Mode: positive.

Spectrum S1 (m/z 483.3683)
abundant (40-100%): m/z 133.086, 89.060, 71.086 [C5H11+]
less abundant (10-40%): m/z 447.345 [C28H47O4+ loss of 2 H2O], 283.174, 177.112, 117.091 [C6H13O2+], 97.101 [C7H13+], 95.086 [C7H11+], 85.101 [C6H13+], 57.070 [C4H9+]
low abundance (0-10%): m/z 465.379, 424.066, 367.688, 149.060, 135.117, 125.096, 111.117 [C8H15+], 109.101 [C8H13+], 90.064, 87.044 [C4H7O2+], 83.086 [C6H11+], 81.070 [C6H9+], 73.065 [C4H9O+], 73.029 [C3H5O2+], 67.055 [C5H7+], 64.978, 59.050 [C3H7O+]
Which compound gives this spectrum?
Best ion formula, uncertain: C28H51O6+. Another ion of the same compound would help confirm this. Estimated probability 0.69. Retention time: 5.3 min.

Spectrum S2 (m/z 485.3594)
abundant (40-100%): m/z 485.362 [C29H50NaO4+ (precursor)]
less abundant (10-40%): m/z 109.101 [C8H13+], 95.085 [C7H11+], 89.060, 81.070 [C6H9+]
low abundance (0-10%): m/z 469.984, 266.335, 135.117 [C10H15+], 133.102 [C10H13+], 121.101, 121.064 [C8H9O+], 119.085 [C9H11+], 106.949, 105.069 [C8H9+], 97.101 [C7H13+], 97.065 [C6H9O+], 93.070 [C7H9+], 90.976, 73.028 [C3H5O2+], 71.086 [C5H11+], 69.070 [C5H9+], 57.070 [C4H9+]
Which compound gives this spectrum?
Best ion formula, uncertain: C29H50NaO4+. Estimated probability 0.56. Retention time: 5.4 min.
Candidates for C29H50O4 [M+Na]+, with the chance of each: 8% Cc1c(C)c2c(c(C(O)O)c1O)CCC(C)(CCCC(C)CCCC(C)CCCC(C)C)O2; 6% COc1c(O)c(C)c2c(c1OC)OC(C)(CCCC(C)CCCC(C)CCCC(C)C)CC2; 6% COc1c(O)c(C)c(CC=C(C)CCCC(C)CCCC(C)CCCC(C)C)c(O)c1OC; 80% none of these

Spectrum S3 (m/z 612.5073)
abundant (40-100%): m/z 89.060
less abundant (10-40%): m/z 425.343, 177.112, 172.116, 133.086, 87.044 [C4H7O2+], 85.101 [C6H13+], 71.086 [C5H11+], 59.050 [C3H7O+], 57.070 [C4H9+]
low abundance (0-10%): m/z 588.904, 475.316, 436.002, 193.157, 183.100, 117.091 [C6H13O2+], 116.053, 99.099, 95.085 [C7H11+], 93.070 [C7H9+], 83.085 [C6H11+], 81.070 [C6H9+], 73.065 [C4H9O+], 73.029 [C3H5O2+], 68.993, 68.063
Which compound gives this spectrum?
Likely formula C32H66O9 ([M+NH4]+, ion C32H70NO9+). Estimated probability 0.82. Retention time: 5.4 min.
Candidates for C32H66O9 [M+NH4]+, with the chance of each: 47% CCCCCCCCCCCCCCCCOCCOCCOCCOCCOCCOCCOCCOCCO; 53% none of these

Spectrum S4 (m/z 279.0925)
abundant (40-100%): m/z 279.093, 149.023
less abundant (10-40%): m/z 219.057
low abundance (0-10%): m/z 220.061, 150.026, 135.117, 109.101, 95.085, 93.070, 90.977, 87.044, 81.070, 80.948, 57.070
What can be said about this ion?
The ion is C18H16OP+. Retention time: 5.4 min.

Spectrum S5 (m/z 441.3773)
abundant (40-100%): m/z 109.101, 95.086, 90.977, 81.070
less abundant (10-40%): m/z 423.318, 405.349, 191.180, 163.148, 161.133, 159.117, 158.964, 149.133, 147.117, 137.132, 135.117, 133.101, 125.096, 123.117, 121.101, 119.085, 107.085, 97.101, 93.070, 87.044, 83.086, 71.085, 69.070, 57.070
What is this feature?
Fragments with one fitting formula: 163.148 C12H19+, 161.133 C12H17+, 159.117 C12H15+, 149.133 C11H17+, 147.117 C11H15+, 137.132 C10H17+, 135.117 C10H15+, 133.101 C10H13+, 123.117 C9H15+, 119.085 C9H11+, 109.101 C8H13+, 107.085 C8H11+, 97.101 C7H13+, 95.086 C7H11+, 93.070 C7H9+, 87.044 C4H7O2+, 83.086 C6H11+, 81.070 C6H9+, 71.085 C5H11+, 69.070 C5H9+, 57.070 C4H9+. No formula scored well. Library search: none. Retention time: 5.3 min.

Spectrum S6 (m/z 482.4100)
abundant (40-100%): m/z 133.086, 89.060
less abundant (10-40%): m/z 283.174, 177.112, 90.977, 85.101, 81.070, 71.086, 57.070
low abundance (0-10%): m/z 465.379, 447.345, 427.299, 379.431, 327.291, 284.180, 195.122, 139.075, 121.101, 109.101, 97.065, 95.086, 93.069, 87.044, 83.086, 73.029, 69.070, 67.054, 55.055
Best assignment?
Fragments with one fitting formula: 109.101 C8H13+, 95.086 C7H11+, 89.060 C4H9O2+, 85.101 C6H13+, 83.086 C6H11+, 81.070 C6H9+, 73.029 C3H5O2+, 71.086 C5H11+, 69.070 C5H9+, 57.070 C4H9+. Commonly read as 89.060 (polyethylene glycol unit), though other structures fit. No formula scored well. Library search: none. Retention time: 5.3 min.

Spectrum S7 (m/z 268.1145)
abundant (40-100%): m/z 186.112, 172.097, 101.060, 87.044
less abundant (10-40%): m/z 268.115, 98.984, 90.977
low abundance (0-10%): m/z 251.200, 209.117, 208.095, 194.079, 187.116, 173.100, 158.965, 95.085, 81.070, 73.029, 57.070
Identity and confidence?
Fragments with one fitting formula: 95.085 C7H11+, 87.044 C4H7O2+, 73.029 C3H5O2+. No formula scored well. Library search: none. Retention time: 5.3 min.

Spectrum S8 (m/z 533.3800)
abundant (40-100%): m/z 533.382 [C30H54NaO6+ (precursor)]
less abundant (10-40%): m/z 213.112 [C11H17O4+], 133.086, 89.060, 71.086 [C5H11+], 57.070 [C4H9+]
low abundance (0-10%): m/z 233.933, 231.121 [C9H20NaO5+], 190.793, 186.778, 177.112, 175.097 [C8H15O4+], 111.080 [C7H11O+], 109.101 [C8H13+], 106.012, 97.101 [C7H13+], 95.086 [C7H11+], 85.101 [C6H13+], 83.086 [C6H11+]
What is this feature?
Likely formula C30H54O6 ([M+Na]+, ion C30H54NaO6+). A better scan would help confirm this. Estimated probability 0.86. Retention time: 5.5 min.

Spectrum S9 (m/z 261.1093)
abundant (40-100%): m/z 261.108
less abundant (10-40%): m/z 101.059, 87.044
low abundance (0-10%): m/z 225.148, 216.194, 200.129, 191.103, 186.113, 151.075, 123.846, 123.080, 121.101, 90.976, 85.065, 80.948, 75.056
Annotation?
Fragments with one fitting formula: 87.044 C4H7O2+, 75.056 C2H7N2O+. Candidate ion formulas, none certain: C10H17N2O6+ (score 0.09, explains 68%). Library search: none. Retention time: 5.3 min.

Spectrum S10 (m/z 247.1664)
abundant (40-100%): m/z 124.087 [C6H10N3+]
less abundant (10-40%): m/z 186.113, 172.097, 101.060, 87.044
low abundance (0-10%): m/z 148.087 [C8H10N3+ loss of C4H9N3], 125.090, 107.967
Annotation?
Best ion formula, uncertain: C12H19N6+. Another ion of the same compound would help confirm this. Estimated probability 0.72. Retention time: 5.4 min.

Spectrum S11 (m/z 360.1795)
abundant (40-100%): m/z 163.075 [C10H11O2+], 105.033 [C7H5O+]
less abundant (10-40%): m/z 164.079
low abundance (0-10%): m/z 129.018 [C5H5O4+]
Identity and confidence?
Tentatively Di(propylene glycol) dibenzoate, CC(COCC(C)OC(=O)c1ccccc1)OC(=O)c1ccccc1 (C20H22O5, [M+NH4]+). Class: Benzene and substituted derivatives. Estimated probability 0.63. Retention time: 5.4 min.
Candidates for C20H22O5 [M+NH4]+, with the chance of each: 63% Di(propylene glycol) dibenzoate, CC(COCC(C)OC(=O)c1ccccc1)OC(=O)c1ccccc1; 14% 2-(2-benzoyloxypropoxy)propyl benzoate, CC(COC(=O)c1ccccc1)OCC(C)OC(=O)c1ccccc1; 6% 2-(1-benzoyloxypropan-2-yloxy)propyl benzoate, CC(COC(=O)c1ccccc1)OC(C)COC(=O)c1ccccc1; 4% 3-(3-benzoyloxypropoxy)propyl benzoate, O=C(OCCCOCCCOC(=O)c1ccccc1)c1ccccc1; 13% none of these

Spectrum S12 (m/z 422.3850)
abundant (40-100%): m/z 195.123 [C8H19O5+], 180.990, 133.086, 90.977, 89.060
less abundant (10-40%): m/z 405.355 [C23H49O5+ loss of NH3], 237.052, 226.952, 218.921, 216.923, 162.979, 158.964, 152.994, 87.044 [C4H7O2+], 85.101 [C6H13+], 82.945, 80.948, 71.086 [C5H11+], 57.070 [C4H9+]
low abundance (0-10%): m/z 406.360, 198.999, 177.112, 117.091 [C6H13O2+], 107.070 [C4H11O3+], 95.086 [C7H11+], 73.065 [C4H9O+], 73.029 [C3H5O2+], 59.050
What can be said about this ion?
Likely formula C23H48O5 ([M+NH4]+, ion C23H52NO5+). Class: Organooxygen compounds. A better scan would help confirm this. Estimated probability 0.90. Retention time: 5.3 min.
Candidates for C23H48O5 [M+NH4]+, with the chance of each: 43% 2-[2-[2-(2-pentadecoxyethoxy)ethoxy]ethoxy]ethanol, CCCCCCCCCCCCCCCOCCOCCOCCOCCO; 57% none of these

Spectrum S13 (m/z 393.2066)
abundant (40-100%): m/z 172.115 [C9H18NS+], 116.053 [C5H10NS+], 57.070 [C4H9+]
less abundant (10-40%): m/z 204.087 [C9H18NS2+], 195.122, 133.086, 89.060, 73.029, 59.991 [CH2NS+]
low abundance (0-10%): m/z 377.327, 184.889, 173.119, 149.024, 117.056, 95.086, 89.042 [C4H9S+], 85.101 [C6H13+], 71.086 [C5H11+], 55.055 [C4H7+]
What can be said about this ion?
Likely formula C18H36N2OS3 ([M+H]+, ion C18H37N2OS3+). A better scan would help confirm this. Estimated probability 0.82. Retention time: 5.3 min.
Candidates for C18H36N2OS3 [M+H]+, with the chance of each: 13% CCCCN(CCCC)C(=O)SSC(=S)N(CCCC)CCCC (in silico); 87% none of these

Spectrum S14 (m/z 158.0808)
abundant (40-100%): m/z 158.081 [C7H12NO3+ (precursor)], 90.977, 73.029 [C3H5O2+ loss of C4H7NO]
less abundant (10-40%): m/z 102.091 [C5H12NO+ loss of C2O2], 87.044 [C4H7O2+ loss of C3H5NO], 86.060 [C4H8NO+ loss of C3H4O2]
low abundance (0-10%): m/z 112.076, 100.076 [C5H10NO+ loss of C2H2O2], 74.032, 57.070 [C4H9+]
What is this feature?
Best ion formula, uncertain: C7H12NO3+. Estimated probability 0.81. Retention time: 5.4 min.

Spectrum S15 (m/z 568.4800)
abundant (40-100%): m/z 133.086, 89.060, 57.070 [C4H9+]
less abundant (10-40%): m/z 117.091 [C6H13O2+], 90.977, 85.101 [C6H13+], 71.086 [C5H11+], 69.070 [C5H9+]
low abundance (0-10%): m/z 397.920, 226.953, 177.112, 97.102 [C7H13+], 87.044 [C4H7O2+], 83.085 [C6H11+], 73.029 [C3H5O2+], 72.069, 59.050 [C3H7O+], 57.034 [C3H5O+], 55.055 [C4H7+]
What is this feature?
Tentatively CCCCCCCCCCCCCCCCOCCOCCOCCOCCOCCOCCOCCO or a related isomer (C30H62O8, [M+NH4]+). Class: Organooxygen compounds. Estimated probability 0.64. Retention time: 5.4 min.
Candidates for C30H62O8 [M+NH4]+, with the chance of each: 64% CCCCCCCCCCCCCCCCOCCOCCOCCOCCOCCOCCOCCO; 36% none of these

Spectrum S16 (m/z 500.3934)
abundant (40-100%): m/z 209.117 [C12H17O3+], 167.107 [C10H15O2+], 81.070 [C6H9+]
less abundant (10-40%): m/z 465.357 [C28H49O5+ loss of H2O + NH3], 227.128 [C12H19O4+], 191.106 [C12H15O2+], 163.112 [C11H15O+], 149.096 [C10H13O+], 129.055 [C6H9O3+], 101.060 [C5H9O2+], 90.977, 57.070 [C4H9+]
low abundance (0-10%): m/z 466.362, 447.345 [C28H47O4+ loss of 2 H2O + NH3], 226.951, 210.120, 181.122 [C11H17O2+], 168.110, 158.964, 125.059 [C7H9O2+], 121.101, 109.101 [C8H13+], 107.085 [C8H11+], 99.044 [C5H7O2+], 85.101 [C6H13+], 79.054 [C6H7+], 71.086 [C5H11+], 55.055 [C4H7+]
What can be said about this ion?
Likely formula C28H50O6 ([M+NH4]+, ion C28H54NO6+). A better scan would help confirm this. Estimated probability 0.84. Retention time: 5.4 min.

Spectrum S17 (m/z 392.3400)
abundant (40-100%): m/z 172.115, 149.023, 116.053, 89.060, 73.029 [C3H5O2+], 57.070 [C4H9+]
less abundant (10-40%): m/z 204.088, 184.889, 179.092 [C7H15O5+], 151.097 [C6H15O4+], 133.086, 87.044 [C4H7O2+], 85.101 [C6H13+], 71.086 [C5H11+], 59.991
low abundance (0-10%): m/z 347.316 [C20H43O4+ loss of CH3NO], 188.092, 150.027, 135.117, 107.086, 97.102 [C7H13+], 95.086 [C7H11+], 90.977, 83.085 [C6H11+], 81.070 [C6H9+], 69.070 [C5H9+], 59.050, 55.055 [C4H7+]
Identity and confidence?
Likely formula C21H42O5 ([M+NH4]+, ion C21H46NO5+). Estimated probability 0.76. Retention time: 5.4 min.
Candidates for C21H42O5 [M+NH4]+, with the chance of each: 17% CCCCCCCCCCCCCCOCCOCCOCCOC=O (in silico); 83% none of these

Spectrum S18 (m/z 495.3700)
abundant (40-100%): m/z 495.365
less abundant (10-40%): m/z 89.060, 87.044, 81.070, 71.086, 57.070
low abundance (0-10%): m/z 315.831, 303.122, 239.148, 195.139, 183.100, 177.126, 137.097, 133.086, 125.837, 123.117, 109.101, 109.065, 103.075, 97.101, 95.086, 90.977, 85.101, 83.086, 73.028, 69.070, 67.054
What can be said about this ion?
Fragments with one fitting formula: 137.097 C9H13O+, 133.086 C6H13O3+, 123.117 C9H15+, 109.101 C8H13+, 97.101 C7H13+, 95.086 C7H11+, 89.060 C4H9O2+, 87.044 C4H7O2+, 85.101 C6H13+, 83.086 C6H11+, 81.070 C6H9+, 73.028 C3H5O2+, 71.086 C5H11+, 69.070 C5H9+, 67.054 C5H7+, 57.070 C4H9+. Commonly read as 133.086 (polyethylene glycol unit), 89.060 (polyethylene glycol unit), though other structures fit. Candidate ion formulas, none certain: C29H51O6+ (score 0.36, explains 90%). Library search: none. Retention time: 5.3 min.

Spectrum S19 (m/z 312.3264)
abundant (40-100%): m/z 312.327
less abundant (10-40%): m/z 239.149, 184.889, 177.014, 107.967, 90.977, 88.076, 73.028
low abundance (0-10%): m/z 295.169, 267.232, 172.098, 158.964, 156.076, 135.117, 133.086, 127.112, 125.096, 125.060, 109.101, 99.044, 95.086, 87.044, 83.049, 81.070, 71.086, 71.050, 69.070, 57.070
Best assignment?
Best ion formula, uncertain: C20H42NO+. Retention time: 5.5 min.

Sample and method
Sample origin: Homo sapiens
Mass spectrometer: Q Exactive
Material: oral cavity swab
Time: day 7
Method: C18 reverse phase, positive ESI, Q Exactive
Extract: ethanol-water (9:1)
